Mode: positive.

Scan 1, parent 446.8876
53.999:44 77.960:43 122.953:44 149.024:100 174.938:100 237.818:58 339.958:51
Reads as inorganic or metal-containing ion. Elutes at 17.1 min. Collision energy 21.

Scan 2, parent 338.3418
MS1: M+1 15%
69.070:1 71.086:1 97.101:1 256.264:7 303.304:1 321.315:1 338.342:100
Likely formula C22H43NO ([M+H]+, ion C22H44NO+). Elutes at 17.1 min. Collision energy 21.
Peak formulas, by exact mass: 69.070: C5H9+; 71.086: C5H11+; 97.101: C7H13+; 256.264: C16H34NO+; 303.304: C22H39+; 321.315: C22H41O+; 338.342: precursor
Ranked candidates for C22H43NO [M+H]+: N-cyclohexylhexadecanamide, CCCCCCCCCCCCCCCC(=O)NC1CCCCC1: 0.11; other: 0.89

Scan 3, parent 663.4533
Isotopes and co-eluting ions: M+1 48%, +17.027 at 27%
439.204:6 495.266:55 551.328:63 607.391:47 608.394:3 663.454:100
[M+H]+ of C42H63O4P, probably Tris(2,4-di-tert-butylphenyl)phosphate, CC(C)(C)c1ccc(OP(=O)(Oc2ccc(C(C)(C)C)cc2C(C)(C)C)Oc2ccc(C(C)(C)C)cc2C(C)(C)C)c(C(C)(C)C)c1. Class: Organic phosphoric acids and derivatives. Elutes at 17.1 min. Collision energy 21.
Peak formulas, by exact mass: 439.204: C26H32O4P+; 495.266: C30H40O4P+; 551.328: C34H48O4P+; 607.391: C38H56O4P+; 663.454: precursor
Ranked candidates for C42H63O4P [M+H]+: Tris(2,4-di-tert-butylphenyl)phosphate, CC(C)(C)c1ccc(OP(=O)(Oc2ccc(C(C)(C)C)cc2C(C)(C)C)Oc2ccc(C(C)(C)C)cc2C(C)(C)C)c(C(C)(C)C)c1: 0.81; other: 0.19

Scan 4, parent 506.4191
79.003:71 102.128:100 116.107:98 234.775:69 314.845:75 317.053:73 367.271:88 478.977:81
Best ion formula, uncertain: C31H56NO4+. This scan alone may not settle the call. The spectrum may be mixed. Elutes at 17.1 min. Collision energy 21.
Peak formulas, by exact mass: 79.003: CH3O4+; 102.128: C6H16N+; 116.107: C6H14NO+; 367.271: C21H37NO4+•

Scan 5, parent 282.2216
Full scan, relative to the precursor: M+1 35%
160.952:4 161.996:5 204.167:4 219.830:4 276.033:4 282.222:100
Best ion formula, uncertain: C20H28N+. Elutes at 17.1 min. Collision energy 21.

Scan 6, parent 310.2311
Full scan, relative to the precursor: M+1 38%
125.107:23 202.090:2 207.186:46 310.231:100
Tentatively N,N'-dicyclohexylthiomorpholine-4-carboximidamide, C1CCC(N=C(NC2CCCCC2)N2CCSCC2)CC1 (C17H31N3S, [M+H]+). This scan alone may not settle the call. Elutes at 17.1 min. Collision energy 21.
Peak formulas, by exact mass: 125.107: C7H13N2+; 207.186: C13H23N2+; 310.231: precursor
Ranked candidates for C17H31N3S [M+H]+: N,N'-dicyclohexylthiomorpholine-4-carboximidamide, C1CCC(N=C(NC2CCCCC2)N2CCSCC2)CC1: 0.52; other: 0.48

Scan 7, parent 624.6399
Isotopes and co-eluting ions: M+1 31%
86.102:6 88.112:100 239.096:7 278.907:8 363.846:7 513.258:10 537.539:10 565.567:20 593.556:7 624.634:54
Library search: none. No formula scored well. Mass differences fit C3H9N to 565.567. Elutes at 17.1 min. Collision energy 21.

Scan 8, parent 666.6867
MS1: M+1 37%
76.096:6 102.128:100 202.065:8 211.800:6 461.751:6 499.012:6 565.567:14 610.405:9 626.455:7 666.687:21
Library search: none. Tentative formulas, best first: C42H88N3O2+ (43% of fragment height). Elutes at 17.1 min. Collision energy 21.

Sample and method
Sample origin: Homo sapiens; human cytomegalovirus
Instrument: Thermo Orbitrap Exploris 240
This injection: dose: 100 ug/mL; strain: primary human foreskin fibroblasts (HFF); method: positive mode, reversed phase C18; treatment: HCMV infection with phosphonoacetic acid; material: cultured primary fibroblast cells; time: 72 hours post infection
Data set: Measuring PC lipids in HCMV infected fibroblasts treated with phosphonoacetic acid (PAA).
